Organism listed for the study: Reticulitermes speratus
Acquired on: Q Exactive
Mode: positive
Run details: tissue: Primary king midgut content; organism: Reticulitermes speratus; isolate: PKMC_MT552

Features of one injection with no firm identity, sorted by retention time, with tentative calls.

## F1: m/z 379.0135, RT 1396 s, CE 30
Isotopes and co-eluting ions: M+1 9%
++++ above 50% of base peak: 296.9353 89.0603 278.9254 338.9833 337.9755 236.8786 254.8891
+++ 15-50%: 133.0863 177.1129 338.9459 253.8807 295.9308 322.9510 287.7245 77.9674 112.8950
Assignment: Reads as inorganic or metal-containing ion. (p = 0.80)

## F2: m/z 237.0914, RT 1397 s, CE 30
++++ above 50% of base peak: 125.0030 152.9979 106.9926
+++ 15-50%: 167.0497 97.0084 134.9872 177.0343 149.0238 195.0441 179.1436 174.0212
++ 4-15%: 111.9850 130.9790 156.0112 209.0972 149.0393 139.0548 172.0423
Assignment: Formula: undetermined. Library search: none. The spectrum may be mixed.

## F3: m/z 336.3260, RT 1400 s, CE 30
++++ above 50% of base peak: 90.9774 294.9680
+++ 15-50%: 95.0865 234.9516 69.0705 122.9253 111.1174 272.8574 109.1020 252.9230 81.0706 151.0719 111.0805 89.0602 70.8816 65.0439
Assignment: Ion formula probably C22H42NO+. Another ion of the same compound would help confirm this. Much of the strong signal is not assigned to this ion. The spectrum may be mixed.

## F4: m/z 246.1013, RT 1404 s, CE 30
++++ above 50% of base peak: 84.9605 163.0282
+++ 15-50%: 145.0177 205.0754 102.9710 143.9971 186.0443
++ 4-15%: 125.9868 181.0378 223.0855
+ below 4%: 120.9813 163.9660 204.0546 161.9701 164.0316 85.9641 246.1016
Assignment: Probably not a sample metabolite as such: calcium adduct ion, CaC9H20NO4+. (p = 0.85)

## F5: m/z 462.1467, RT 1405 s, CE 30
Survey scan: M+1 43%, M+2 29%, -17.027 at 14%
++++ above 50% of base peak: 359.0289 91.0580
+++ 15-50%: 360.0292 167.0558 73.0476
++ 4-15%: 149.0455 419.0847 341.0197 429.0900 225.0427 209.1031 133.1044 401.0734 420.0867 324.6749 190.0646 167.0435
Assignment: Reads as siloxane background ion. (p = 0.95)

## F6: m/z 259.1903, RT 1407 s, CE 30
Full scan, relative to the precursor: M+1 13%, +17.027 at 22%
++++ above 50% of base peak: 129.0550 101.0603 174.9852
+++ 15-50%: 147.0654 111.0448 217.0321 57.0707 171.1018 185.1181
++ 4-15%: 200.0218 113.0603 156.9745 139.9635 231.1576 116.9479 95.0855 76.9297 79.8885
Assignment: [M+H]+ of C14H26O4; best candidate, uncertain: dibutyladipate, CCCCOC(=O)CCCCC(=O)OCCCC. Class: Fatty Acyls. (p = 0.54).
Peak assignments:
- 185.1181 C10H17O3+ (loss of C4H10O)
- 171.1018 C9H15O3+ (loss of C5H12O)
- 147.0654 C6H11O4+ (loss of C8H16)
- 129.0550 C6H9O3+ (loss of C8H18O)
- 113.0603 C6H9O2+ (loss of C8H18O2)
- 111.0448 C6H7O2+ (loss of C8H20O2)
- 101.0603 C5H9O2+ (loss of C9H18O2)
- 95.0855 C7H11+ (loss of C7H16O4)
- 57.0707 C4H9+
Possible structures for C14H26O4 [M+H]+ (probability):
- dibutyladipate, CCCCOC(=O)CCCCC(=O)OCCCC 0.54
- Diisobutyl adipate, CC(C)COC(=O)CCCCC(=O)OCC(C)C 0.19
- not listed 0.27

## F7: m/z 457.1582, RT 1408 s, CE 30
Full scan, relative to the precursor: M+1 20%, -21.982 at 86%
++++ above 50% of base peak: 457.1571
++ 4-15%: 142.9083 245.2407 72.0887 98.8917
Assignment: Composition C21H26N2NaO8+; not identified further. Another ion of the same compound would help confirm this.

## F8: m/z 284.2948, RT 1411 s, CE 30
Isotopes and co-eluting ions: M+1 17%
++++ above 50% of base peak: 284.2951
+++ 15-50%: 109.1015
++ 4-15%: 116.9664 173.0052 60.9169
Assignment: Composition C18H38NO+; not identified further.

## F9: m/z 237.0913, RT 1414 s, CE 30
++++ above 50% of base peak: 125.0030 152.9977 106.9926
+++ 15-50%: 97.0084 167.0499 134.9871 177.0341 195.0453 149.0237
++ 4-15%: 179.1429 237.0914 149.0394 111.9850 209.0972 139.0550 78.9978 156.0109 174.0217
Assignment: Formula: undetermined. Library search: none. The spectrum may be mixed.

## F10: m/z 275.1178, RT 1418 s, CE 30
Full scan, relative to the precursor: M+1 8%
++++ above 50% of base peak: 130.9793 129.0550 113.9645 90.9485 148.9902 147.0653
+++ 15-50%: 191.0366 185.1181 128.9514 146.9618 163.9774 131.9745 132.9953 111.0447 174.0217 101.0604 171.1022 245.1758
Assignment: Probably not a sample metabolite as such: iron adduct ion, FeC11H25NO3+. (p = 0.91)

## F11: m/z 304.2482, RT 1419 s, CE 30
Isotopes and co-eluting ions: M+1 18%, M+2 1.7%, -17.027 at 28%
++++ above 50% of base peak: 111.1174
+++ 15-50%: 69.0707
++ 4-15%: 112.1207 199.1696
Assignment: [M+NH4]+ of C16H30O4, probably 2,2,4-Trimethyl-1,3-pentadienol diisobutyrate, CC(C)C(=O)OCC(C)(C)C(OC(=O)C(C)C)C(C)C. (p = 0.87).
Peak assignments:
- 199.1696 C12H23O2+ (loss of C4H11NO2)
- 111.1174 C8H15+ (loss of C8H19NO4)
- 69.0707 C5H9+
Possible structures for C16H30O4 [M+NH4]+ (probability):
- 2,2,4-Trimethyl-1,3-pentadienol diisobutyrate, CC(C)C(=O)OCC(C)(C)C(OC(=O)C(C)C)C(C)C 0.87
- (3-butanoyloxy-2,2,4-trimethylpentyl) butanoate, CCCC(=O)OCC(C)(C)C(OC(=O)CCC)C(C)C 0.04
- not listed 0.09

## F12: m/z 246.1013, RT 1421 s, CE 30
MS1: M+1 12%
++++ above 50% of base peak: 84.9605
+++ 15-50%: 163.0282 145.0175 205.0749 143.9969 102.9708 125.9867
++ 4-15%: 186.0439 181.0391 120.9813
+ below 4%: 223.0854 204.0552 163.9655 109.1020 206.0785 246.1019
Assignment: Probably not a sample metabolite as such: calcium adduct ion, CaC9H20NO4+. (p = 0.85)

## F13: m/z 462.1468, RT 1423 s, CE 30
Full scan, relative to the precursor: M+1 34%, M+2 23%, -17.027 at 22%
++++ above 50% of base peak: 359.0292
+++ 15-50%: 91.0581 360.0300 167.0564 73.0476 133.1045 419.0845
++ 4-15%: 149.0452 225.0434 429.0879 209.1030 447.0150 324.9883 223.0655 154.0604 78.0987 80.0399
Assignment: Reads as siloxane background ion. (p = 0.95)

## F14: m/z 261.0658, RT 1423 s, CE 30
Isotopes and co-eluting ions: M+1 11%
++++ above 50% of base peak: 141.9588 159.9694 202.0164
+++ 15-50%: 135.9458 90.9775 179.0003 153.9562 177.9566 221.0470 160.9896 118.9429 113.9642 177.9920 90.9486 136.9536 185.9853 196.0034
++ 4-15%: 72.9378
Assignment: Probably not a sample metabolite as such: iron adduct ion, FeC9H19NO4+. (p = 0.83)

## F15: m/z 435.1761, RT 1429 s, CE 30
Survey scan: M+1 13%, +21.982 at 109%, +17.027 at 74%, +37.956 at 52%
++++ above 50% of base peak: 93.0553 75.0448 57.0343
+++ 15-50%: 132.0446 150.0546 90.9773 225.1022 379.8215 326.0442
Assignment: Ion formula probably C21H27N2O8+. (p = 0.63).
Peak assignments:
- 225.1022 C14H13N2O+
- 150.0546 C8H8NO2+
- 132.0446 C8H6NO+
- 93.0553 C3H9O3+
- 75.0448 C3H7O2+
- 57.0343 C3H5O+
Possible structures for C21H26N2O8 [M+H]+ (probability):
- O=C(Nc1ccc(Cc2ccc(NC(=O)OCC(O)CO)cc2)cc1)OCC(O)CO (in silico) 0.18
- not listed 0.82

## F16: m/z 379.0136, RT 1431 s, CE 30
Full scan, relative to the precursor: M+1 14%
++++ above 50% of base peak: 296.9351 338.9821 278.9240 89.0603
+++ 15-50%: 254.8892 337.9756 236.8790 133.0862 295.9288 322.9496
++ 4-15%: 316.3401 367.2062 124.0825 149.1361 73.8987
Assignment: Reads as inorganic or metal-containing ion. (p = 0.80)

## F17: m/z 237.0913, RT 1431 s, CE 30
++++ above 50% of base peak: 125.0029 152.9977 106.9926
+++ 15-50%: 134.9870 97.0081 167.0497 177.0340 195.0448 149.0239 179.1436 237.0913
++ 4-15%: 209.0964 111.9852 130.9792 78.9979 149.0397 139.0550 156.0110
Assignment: Formula: undetermined. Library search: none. The spectrum may be mixed.

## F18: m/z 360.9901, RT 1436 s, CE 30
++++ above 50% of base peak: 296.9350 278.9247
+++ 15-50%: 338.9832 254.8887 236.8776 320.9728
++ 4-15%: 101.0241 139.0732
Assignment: Reads as inorganic or metal-containing ion. (p = 0.80)

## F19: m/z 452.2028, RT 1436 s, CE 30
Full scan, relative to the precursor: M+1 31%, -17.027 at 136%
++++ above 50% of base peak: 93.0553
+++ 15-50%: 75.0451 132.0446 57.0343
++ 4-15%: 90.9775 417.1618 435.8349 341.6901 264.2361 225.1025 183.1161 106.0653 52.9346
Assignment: Likely formula C21H26N2O8 ([M+NH4]+, ion C21H30N3O8+). This scan alone may not settle the call. (p = 0.88).
Peak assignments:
- 225.1025 C14H13N2O+
- 132.0446 C8H6NO+
- 106.0653 C7H8N+
- 93.0553 C3H9O3+
- 75.0451 C3H7O2+
- 57.0343 C3H5O+
Possible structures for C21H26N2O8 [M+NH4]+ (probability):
- O=C(Nc1ccc(Cc2ccc(NC(=O)OCC(O)CO)cc2)cc1)OCC(O)CO (in silico) 0.17
- O=C(Nc1ccc(Cc2ccc(NC(=O)OC(CO)CO)cc2)cc1)OC(CO)CO 0.05
- not listed 0.78

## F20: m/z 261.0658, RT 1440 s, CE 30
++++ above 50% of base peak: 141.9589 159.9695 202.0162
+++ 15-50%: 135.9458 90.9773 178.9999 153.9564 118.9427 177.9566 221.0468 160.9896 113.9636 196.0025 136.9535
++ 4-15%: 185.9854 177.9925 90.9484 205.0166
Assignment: Probably not a sample metabolite as such: iron adduct ion, FeC9H19NO4+. (p = 0.83)

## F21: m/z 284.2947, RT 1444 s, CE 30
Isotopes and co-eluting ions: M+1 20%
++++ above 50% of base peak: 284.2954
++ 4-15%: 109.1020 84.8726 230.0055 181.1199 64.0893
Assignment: Composition C18H38NO+; not identified further.

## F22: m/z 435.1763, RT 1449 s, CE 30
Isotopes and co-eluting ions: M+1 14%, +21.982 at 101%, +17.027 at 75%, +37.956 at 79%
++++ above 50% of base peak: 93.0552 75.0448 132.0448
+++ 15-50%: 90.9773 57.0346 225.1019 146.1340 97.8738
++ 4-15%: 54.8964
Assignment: Ion formula probably C21H27N2O8+. (p = 0.63).
Peak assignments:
- 132.0448 C8H6NO+
- 93.0552 C3H9O3+
- 75.0448 C3H7O2+
- 57.0346 C3H5O+
Possible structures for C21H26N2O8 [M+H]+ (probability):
- O=C(Nc1ccc(Cc2ccc(NC(=O)OCC(O)CO)cc2)cc1)OCC(O)CO (in silico) 0.18
- not listed 0.82

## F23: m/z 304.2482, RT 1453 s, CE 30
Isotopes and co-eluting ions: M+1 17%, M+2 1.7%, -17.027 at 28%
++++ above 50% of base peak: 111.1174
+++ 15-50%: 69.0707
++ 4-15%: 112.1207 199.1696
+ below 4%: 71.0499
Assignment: [M+NH4]+ of C16H30O4, probably 2,2,4-Trimethyl-1,3-pentadienol diisobutyrate, CC(C)C(=O)OCC(C)(C)C(OC(=O)C(C)C)C(C)C. (p = 0.87).
Peak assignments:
- 199.1696 C12H23O2+ (loss of C4H11NO2)
- 111.1174 C8H15+ (loss of C8H19NO4)
- 69.0707 C5H9+
Possible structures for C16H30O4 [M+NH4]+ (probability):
- 2,2,4-Trimethyl-1,3-pentadienol diisobutyrate, CC(C)C(=O)OCC(C)(C)C(OC(=O)C(C)C)C(C)C 0.87
- (3-butanoyloxy-2,2,4-trimethylpentyl) butanoate, CCCC(=O)OCC(C)(C)C(OC(=O)CCC)C(C)C 0.04
- not listed 0.09

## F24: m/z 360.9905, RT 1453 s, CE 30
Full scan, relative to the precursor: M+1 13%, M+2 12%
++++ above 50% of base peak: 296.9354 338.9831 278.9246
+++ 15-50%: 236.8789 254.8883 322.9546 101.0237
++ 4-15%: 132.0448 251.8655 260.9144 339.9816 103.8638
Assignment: Reads as inorganic or metal-containing ion. (p = 0.80)

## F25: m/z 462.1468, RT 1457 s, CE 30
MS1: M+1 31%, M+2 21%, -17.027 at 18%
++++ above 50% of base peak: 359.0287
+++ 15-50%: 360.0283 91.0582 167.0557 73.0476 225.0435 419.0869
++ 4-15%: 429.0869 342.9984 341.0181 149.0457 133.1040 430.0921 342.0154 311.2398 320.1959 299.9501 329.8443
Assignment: Reads as siloxane background ion. (p = 0.95)
